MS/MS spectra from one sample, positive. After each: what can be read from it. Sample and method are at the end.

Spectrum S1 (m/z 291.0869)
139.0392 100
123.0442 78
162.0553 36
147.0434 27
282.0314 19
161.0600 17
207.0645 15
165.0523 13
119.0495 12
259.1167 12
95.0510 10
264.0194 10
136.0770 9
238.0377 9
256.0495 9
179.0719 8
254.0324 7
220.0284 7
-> Tentatively epicatechin, Oc1cc(O)c2c(c1)OC(c1ccc(O)c(O)c1)C(O)C2 or a related isomer (C15H14O6, [M+H]+). Class: Flavonoids. Elutes at 91 s.
Chance of each structure for C15H14O6 [M+H]+: 0.38 epicatechin, Oc1cc(O)c2c(c1)OC(c1ccc(O)c(O)c1)C(O)C2 | 0.04 3`,4,4`,5,7-Pentahydroxyflavan, Oc1cc(O)c2c(c1)OC(c1ccc(O)c(O)c1)CC2O | 0.58 not listed
Annotated peaks: 95.0510 = C6H7O+ | 119.0495 = C8H7O+ | 123.0442 = C7H7O2+ | 139.0392 = C7H7O3+ | 147.0434 = C9H7O2+ | 161.0600 = C10H9O2+ | 179.0719 = C10H11O3+ | 207.0645 = C11H11O4+

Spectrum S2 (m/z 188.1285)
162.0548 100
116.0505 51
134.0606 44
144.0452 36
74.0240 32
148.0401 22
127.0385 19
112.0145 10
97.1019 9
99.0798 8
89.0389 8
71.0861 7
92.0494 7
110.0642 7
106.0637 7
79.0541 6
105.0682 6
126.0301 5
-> Tentative composition C9H18NO3+. The call may need more than this one scan. Some main peaks are unassigned, so the spectrum may be mixed. Elutes at 101 s.

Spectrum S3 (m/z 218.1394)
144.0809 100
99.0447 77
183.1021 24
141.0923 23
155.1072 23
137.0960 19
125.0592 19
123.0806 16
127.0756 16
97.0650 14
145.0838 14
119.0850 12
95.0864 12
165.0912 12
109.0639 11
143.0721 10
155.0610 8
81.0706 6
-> Likely formula C10H16O4 ([M+NH4]+, ion C10H20NO4+). Elutes at 92 s.
Chance of each structure for C10H16O4 [M+NH4]+: 0.32 6,9-dioxo-decanoic acid, CC(=O)CCC(=O)CCCCC(=O)O | 0.03 4-acetyl-4-hydroxyoctane-2,7-dione, CC(=O)CCC(O)(CC(C)=O)C(C)=O | 0.65 not listed
Annotated peaks: 81.0706 = C6H9+ | 95.0864 = C7H11+ | 97.0650 = C6H9O+ | 99.0447 = C5H7O2+ | 109.0639 = C7H9O+ | 119.0850 = C9H11+ | 123.0806 = C8H11O+ | 125.0592 = C7H9O2+ | 127.0756 = C7H11O2+ | 137.0960 = C9H13O+ | 141.0923 = C8H13O2+ | 143.0721 = C7H11O3+ | 155.1072 = C9H15O2+ | 165.0912 = C10H13O2+ | 183.1021 = C10H15O3+

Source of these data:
Species: Homo sapiens
MS platform: impact
Extract: methanol-water (1:1)
Material: feces
Method: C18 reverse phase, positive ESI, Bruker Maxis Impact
Clinical group: healthy
Data set: SEED Grants - - Fecal
